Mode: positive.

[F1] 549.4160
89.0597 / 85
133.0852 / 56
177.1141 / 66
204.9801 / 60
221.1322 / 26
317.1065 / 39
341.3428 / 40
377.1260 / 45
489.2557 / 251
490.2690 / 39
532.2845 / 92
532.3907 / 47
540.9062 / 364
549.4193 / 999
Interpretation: Neutral losses: NH3 to 532.3907. Small ions: 89.0597 C4H9O2+. Commonly read as 89.0597 (polyethylene glycol unit), though other structures fit. Eluted at 222 s.

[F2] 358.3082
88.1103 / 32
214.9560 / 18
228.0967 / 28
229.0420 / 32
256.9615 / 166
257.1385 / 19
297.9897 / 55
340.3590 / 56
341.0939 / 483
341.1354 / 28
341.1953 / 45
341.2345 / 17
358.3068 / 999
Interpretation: Tentative composition C22H41NNaO+. Another ion of the same compound would help confirm this. Eluted at 229 s.

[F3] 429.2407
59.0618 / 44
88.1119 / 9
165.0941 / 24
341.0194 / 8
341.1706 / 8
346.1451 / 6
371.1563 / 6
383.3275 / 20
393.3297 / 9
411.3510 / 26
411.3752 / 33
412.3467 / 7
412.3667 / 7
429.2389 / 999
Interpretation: Small ions: 88.1119 C5H14N+. Eluted at 230 s.

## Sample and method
Species: Homo sapiens
Run details: method: positive mode QTOF lipidomics; genotype: empty vector control; medium: delipidated serum DMEM; treatment: oleic acid 200 uM; time: 24 h; material: cultured hepatoma cells; strain: HuH-7 Lok
Project: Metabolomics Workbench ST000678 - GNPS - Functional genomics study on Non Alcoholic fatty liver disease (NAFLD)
Keywords: Metabolomics Workbench, ST000678, MS analysis
